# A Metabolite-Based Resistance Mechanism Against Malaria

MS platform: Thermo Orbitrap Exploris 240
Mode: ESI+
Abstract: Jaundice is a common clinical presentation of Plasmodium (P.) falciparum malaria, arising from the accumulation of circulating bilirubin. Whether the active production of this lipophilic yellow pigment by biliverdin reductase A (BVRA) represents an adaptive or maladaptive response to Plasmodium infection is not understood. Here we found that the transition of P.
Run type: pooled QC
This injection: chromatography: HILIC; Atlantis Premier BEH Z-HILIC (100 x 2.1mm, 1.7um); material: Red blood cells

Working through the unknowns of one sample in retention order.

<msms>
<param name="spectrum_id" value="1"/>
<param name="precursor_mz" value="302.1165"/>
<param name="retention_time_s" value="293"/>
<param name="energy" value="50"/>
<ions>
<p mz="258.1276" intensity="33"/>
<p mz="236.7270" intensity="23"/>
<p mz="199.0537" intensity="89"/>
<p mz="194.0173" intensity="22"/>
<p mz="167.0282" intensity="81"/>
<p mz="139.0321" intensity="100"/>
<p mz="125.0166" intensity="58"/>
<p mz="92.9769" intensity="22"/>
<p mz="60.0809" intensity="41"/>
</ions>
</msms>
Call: C12H20N3O4S+; most likely C12H19N3O4S as [M+H]+. No structure assigned.
Annotated peaks: m/z 60.0809 C3H10N+; m/z 125.0166 C5H5N2S+; m/z 139.0321 C6H7N2S+; m/z 167.0282 C7H7N2OS+; m/z 199.0537 C8H11N2O2S+; m/z 258.1276 C11H20N3O2S+
Chance of each structure for C12H19N3O4S [M+H]+: 20% COC(=O)CSc1ncc(CC(C(=O)[O-])[N+](C)(C)C)[nH]1 (in silico); 80% none of these

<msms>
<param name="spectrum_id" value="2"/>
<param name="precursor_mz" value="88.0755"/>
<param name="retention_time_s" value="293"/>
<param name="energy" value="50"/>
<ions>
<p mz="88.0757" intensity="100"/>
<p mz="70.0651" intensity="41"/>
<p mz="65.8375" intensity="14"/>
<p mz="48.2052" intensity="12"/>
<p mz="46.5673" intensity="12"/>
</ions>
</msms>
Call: C4H10NO+; most likely C4H9NO as [M+H]+. No structure assigned. A better scan would help confirm this.
Annotated peaks: m/z 70.0651 C4H8N+; m/z 88.0757 C4H10NO+ precursor
Chance of each structure for C4H9NO [M+H]+: 22% Dimethylacetamide, CC(=O)N(C)C; 6% 3-aminobutan-2-one, CC(=O)C(C)N; 3% pyrrolidin-3-ol, OC1CCNC1; 3% 2-(1-Aziridinyl)ethanol, OCCN1CC1; 66% none of these

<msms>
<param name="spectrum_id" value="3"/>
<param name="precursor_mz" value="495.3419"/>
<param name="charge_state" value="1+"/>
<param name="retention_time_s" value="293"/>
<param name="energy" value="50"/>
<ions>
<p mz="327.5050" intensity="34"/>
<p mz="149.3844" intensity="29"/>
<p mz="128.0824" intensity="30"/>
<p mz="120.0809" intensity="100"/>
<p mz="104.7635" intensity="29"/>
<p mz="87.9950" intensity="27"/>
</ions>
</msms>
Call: Tentative composition C27H47N2O6+. A better scan would help confirm this.
Annotated peaks: m/z 120.0809 C8H10N+

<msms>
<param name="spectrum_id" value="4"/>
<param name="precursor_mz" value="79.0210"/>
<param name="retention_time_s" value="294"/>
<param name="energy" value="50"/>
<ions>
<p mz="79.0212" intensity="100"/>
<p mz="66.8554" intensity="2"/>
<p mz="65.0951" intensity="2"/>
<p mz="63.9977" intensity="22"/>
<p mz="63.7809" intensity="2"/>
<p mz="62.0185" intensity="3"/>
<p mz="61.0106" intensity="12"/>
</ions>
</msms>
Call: Dimethyl sulfoxide, C[S+](C)[O-]; C2H6OS, [M+H]+. No standard was run.
Annotated peaks: m/z 61.0106 C2H5S+; m/z 79.0212 C2H7OS+ precursor
Chance of each structure for C2H6OS [M+H]+: 90% Dimethyl sulfoxide, C[S+](C)[O-]; 10% none of these

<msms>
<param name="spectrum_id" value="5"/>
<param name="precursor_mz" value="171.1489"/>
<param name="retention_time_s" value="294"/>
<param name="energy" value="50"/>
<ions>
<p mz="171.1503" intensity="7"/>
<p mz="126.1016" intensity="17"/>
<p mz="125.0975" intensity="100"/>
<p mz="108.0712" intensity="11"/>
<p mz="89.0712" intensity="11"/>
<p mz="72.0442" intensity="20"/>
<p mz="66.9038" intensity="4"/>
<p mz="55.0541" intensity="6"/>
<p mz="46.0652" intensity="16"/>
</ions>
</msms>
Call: Ion formula C9H19N2O+; adduct and structure open. A better scan would help confirm this. The spectrum may be mixed.

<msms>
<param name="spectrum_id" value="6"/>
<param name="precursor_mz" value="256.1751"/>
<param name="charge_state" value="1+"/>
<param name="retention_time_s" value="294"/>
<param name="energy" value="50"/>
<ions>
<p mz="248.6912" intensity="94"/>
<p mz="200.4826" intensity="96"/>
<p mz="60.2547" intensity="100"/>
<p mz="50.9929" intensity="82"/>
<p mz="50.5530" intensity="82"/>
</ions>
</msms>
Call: Tentative composition C10H26NO6+. A better scan would help confirm this. Some main peaks are unassigned, so the spectrum may be mixed.

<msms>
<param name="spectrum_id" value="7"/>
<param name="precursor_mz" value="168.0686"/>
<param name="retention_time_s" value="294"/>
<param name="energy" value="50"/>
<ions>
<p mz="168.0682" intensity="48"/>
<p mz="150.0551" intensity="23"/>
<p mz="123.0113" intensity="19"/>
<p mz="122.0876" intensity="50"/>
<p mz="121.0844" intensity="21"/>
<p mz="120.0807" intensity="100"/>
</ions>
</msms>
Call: Formula: undetermined. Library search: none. The spectrum may be mixed.

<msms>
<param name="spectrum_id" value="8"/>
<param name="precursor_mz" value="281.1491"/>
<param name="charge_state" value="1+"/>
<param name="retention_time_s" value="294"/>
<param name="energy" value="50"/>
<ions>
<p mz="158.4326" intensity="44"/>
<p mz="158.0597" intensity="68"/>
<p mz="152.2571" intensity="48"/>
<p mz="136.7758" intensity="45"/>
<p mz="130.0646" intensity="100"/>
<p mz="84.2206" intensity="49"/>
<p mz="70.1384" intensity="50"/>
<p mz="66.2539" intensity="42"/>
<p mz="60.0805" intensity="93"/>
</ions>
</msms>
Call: Tentative composition C14H21N2O4+. Another ion of the same compound would help confirm this. Some main peaks are unassigned, so the spectrum may be mixed.

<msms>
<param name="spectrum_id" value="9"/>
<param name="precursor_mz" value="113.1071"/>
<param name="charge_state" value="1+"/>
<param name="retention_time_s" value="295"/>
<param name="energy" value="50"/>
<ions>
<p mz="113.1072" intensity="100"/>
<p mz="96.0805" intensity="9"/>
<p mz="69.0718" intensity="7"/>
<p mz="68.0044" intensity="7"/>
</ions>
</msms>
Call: C6H13N2+; most likely C6H12N2 as [M+H]+. No structure assigned.

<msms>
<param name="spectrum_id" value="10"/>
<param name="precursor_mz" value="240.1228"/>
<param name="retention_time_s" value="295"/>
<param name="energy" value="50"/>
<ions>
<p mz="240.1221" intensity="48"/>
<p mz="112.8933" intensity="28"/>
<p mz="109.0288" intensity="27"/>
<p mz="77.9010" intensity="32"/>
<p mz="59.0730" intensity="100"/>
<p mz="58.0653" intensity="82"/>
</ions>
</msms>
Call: Tentative composition C12H18NO4+.
Annotated peaks: m/z 58.0653 C3H8N+; m/z 109.0288 C6H5O2+; m/z 240.1221 C12H18NO4+ precursor

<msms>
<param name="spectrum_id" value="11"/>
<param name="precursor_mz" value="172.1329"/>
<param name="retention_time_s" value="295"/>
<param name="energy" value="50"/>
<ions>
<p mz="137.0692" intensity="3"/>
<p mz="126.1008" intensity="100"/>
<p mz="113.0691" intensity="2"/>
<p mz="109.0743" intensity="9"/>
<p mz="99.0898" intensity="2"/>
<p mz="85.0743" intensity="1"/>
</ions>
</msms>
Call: Ion formula C9H18NO2+; adduct and structure open. A better scan would help confirm this. Some main peaks are unassigned, so the spectrum may be mixed. The spectrum may be mixed.

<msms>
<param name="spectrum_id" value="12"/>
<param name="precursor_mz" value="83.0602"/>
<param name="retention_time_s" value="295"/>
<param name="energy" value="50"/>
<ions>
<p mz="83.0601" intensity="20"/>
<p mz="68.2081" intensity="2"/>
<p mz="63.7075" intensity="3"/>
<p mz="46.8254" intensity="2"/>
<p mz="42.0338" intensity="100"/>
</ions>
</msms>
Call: Ion formula C4H7N2+; adduct and structure open. A better scan would help confirm this.
Annotated peaks: m/z 42.0338 C2H4N+; m/z 83.0601 C4H7N2+ precursor

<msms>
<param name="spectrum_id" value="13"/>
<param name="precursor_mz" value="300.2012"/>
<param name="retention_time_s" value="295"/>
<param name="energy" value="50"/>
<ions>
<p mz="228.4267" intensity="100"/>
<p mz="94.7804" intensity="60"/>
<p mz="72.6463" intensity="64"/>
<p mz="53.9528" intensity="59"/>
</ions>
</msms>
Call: Ion formula C12H30NO7+; adduct and structure open. A better scan would help confirm this. Some main peaks are unassigned, so the spectrum may be mixed.

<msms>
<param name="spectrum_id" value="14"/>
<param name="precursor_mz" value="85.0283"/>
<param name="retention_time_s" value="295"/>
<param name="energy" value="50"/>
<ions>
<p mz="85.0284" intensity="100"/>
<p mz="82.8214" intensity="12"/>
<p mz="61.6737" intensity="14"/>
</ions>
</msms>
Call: Ion formula C4H5O2+; adduct and structure open. A better scan would help confirm this. The spectrum may be mixed.

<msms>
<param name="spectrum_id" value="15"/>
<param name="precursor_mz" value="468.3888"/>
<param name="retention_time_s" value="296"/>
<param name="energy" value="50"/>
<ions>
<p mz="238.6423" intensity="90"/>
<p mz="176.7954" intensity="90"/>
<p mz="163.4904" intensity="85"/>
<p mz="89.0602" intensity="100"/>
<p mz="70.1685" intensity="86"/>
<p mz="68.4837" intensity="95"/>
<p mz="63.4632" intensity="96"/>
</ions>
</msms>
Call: Tentative composition C24H54NO7+. A better scan would help confirm this. Some main peaks are unassigned, so the spectrum may be mixed.

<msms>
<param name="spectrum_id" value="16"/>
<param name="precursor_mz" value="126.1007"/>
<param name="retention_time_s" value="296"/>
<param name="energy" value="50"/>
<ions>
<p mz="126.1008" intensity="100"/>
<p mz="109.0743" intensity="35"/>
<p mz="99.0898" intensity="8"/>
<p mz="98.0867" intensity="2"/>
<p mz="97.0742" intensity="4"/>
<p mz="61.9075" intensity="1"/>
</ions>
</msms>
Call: Mass differences fit NH3 to 109.0743, HCN to 99.0898. Formula: undetermined. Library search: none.

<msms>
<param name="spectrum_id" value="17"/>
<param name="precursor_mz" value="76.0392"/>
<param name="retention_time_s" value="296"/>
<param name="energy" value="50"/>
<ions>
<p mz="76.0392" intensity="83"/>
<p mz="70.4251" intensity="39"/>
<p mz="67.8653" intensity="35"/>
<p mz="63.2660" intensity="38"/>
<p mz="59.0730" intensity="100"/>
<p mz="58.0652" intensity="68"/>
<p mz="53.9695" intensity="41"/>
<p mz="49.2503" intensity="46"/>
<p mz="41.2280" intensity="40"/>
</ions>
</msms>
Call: Tentative composition C2H6NO2+. Some main peaks are unassigned, so the spectrum may be mixed.

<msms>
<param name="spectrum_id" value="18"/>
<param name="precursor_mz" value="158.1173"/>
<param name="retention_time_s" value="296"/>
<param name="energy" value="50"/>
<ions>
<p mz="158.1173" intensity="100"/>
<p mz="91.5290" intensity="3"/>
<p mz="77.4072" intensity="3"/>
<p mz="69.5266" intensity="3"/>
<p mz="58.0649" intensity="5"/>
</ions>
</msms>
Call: Ion formula C8H16NO2+; adduct and structure open. A better scan would help confirm this.

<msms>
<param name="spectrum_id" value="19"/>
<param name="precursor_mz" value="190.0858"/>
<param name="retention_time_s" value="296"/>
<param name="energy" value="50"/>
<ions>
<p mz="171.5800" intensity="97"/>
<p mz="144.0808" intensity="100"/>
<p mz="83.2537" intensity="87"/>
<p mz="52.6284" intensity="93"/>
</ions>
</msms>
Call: Ion formula C11H12NO2+; adduct and structure open. A better scan would help confirm this. Some main peaks are unassigned, so the spectrum may be mixed. The spectrum may be mixed.

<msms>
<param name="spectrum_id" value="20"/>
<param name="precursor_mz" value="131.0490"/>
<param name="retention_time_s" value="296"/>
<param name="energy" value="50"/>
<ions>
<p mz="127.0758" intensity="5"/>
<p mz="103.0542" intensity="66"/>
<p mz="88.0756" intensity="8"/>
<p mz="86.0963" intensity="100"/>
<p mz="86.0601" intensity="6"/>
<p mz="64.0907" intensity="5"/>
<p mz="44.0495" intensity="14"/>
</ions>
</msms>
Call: Mass differences fit CO to 103.0542. Low-mass fragments fit 103.0542 C8H7+. Formula: undetermined. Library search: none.

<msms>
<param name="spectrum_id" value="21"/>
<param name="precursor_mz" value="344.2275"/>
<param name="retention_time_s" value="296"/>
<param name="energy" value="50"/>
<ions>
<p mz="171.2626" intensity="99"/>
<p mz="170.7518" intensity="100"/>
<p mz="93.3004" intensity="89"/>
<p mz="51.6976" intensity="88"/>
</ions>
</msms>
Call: Tentative composition C14H34NO8+. A better scan would help confirm this. Some main peaks are unassigned, so the spectrum may be mixed.

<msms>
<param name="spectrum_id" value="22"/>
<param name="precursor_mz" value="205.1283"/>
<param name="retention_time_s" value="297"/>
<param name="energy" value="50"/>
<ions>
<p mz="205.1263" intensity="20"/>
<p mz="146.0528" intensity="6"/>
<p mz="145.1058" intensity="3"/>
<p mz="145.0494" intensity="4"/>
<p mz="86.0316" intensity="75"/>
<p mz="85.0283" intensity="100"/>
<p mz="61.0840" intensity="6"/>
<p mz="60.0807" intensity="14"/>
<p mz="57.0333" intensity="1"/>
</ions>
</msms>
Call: Low-mass fragments fit 60.0807 C3H10N+. Formula: undetermined. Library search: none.

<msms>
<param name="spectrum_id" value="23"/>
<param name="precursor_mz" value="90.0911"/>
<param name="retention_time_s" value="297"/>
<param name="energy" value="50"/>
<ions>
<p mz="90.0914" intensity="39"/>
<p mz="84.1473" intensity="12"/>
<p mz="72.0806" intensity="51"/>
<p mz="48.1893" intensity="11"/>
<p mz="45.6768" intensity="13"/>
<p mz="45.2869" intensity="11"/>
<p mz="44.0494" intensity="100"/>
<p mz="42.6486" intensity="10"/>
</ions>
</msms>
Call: C4H12NO+; most likely C4H11NO as [M+H]+. No structure assigned. Likely class: Organonitrogen compounds. The spectrum may be mixed.
Annotated peaks: m/z 44.0494 C2H6N+; m/z 72.0806 C4H10N+; m/z 90.0914 C4H12NO+ precursor
Chance of each structure for C4H11NO [M+H]+: 27% 2-(ethylamino)ethanol, CCNCCO; 25% Dimethylethanolamine, CN(C)CCO; 5% 3-(methylamino)propan-1-ol, CNCCCO; 43% none of these

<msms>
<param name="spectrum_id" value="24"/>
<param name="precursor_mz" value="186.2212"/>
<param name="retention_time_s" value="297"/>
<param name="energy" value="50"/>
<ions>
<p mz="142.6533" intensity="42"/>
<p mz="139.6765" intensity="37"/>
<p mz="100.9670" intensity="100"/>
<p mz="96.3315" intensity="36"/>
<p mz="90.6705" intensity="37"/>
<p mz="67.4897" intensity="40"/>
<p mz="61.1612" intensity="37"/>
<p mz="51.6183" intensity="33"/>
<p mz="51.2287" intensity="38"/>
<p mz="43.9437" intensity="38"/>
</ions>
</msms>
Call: Ion formula C12H28N+; adduct and structure open. A better scan would help confirm this. Some main peaks are unassigned, so the spectrum may be mixed. The spectrum may be mixed.

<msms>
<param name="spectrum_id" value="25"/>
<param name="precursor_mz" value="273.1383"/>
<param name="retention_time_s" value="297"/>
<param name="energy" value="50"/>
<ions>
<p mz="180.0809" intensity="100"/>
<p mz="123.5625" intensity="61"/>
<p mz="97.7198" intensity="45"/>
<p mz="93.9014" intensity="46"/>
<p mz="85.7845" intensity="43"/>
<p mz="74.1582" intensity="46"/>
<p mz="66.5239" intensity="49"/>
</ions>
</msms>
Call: Ion formula C19H17N2+; adduct and structure open. A better scan would help confirm this. Some main peaks are unassigned, so the spectrum may be mixed.

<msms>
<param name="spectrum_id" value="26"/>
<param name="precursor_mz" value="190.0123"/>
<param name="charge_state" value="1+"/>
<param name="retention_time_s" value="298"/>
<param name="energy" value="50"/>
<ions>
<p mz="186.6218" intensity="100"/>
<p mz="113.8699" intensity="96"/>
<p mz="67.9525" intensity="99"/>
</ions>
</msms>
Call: Ion formula C5H5KN5O+; adduct and structure open. Another ion of the same compound would help confirm this. Some main peaks are unassigned, so the spectrum may be mixed.

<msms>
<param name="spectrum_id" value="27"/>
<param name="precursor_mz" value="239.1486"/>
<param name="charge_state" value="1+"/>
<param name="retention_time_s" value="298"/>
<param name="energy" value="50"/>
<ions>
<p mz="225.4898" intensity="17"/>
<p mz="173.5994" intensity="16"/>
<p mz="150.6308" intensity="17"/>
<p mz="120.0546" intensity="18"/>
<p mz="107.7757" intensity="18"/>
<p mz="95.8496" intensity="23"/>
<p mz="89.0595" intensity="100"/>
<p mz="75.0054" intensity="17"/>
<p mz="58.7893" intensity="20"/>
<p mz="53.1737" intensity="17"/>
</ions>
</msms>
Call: [M+H]+ of C10H22O6; best candidate, uncertain: pentaethylene glycol, OCCOCCOCCOCCOCCO. Some main peaks are unassigned, so the spectrum may be mixed.

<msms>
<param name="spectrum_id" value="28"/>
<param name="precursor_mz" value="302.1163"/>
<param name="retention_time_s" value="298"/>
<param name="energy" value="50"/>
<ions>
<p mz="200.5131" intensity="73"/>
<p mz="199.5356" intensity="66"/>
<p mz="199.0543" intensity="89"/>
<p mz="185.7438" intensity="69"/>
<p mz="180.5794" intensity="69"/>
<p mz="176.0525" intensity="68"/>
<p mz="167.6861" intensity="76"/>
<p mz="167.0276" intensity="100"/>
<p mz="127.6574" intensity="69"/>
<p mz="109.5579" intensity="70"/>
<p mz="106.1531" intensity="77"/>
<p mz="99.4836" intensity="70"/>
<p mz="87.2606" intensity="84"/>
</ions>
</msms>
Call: Tentative composition C12H20N3O4S+. Some main peaks are unassigned, so the spectrum may be mixed.

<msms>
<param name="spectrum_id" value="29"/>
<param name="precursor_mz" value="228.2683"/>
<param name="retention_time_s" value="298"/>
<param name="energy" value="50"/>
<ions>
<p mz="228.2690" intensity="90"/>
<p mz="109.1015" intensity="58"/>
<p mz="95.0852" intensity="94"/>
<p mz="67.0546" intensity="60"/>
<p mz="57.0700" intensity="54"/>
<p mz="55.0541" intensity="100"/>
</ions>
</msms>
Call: Tentative composition C15H34N+. The spectrum may be mixed.
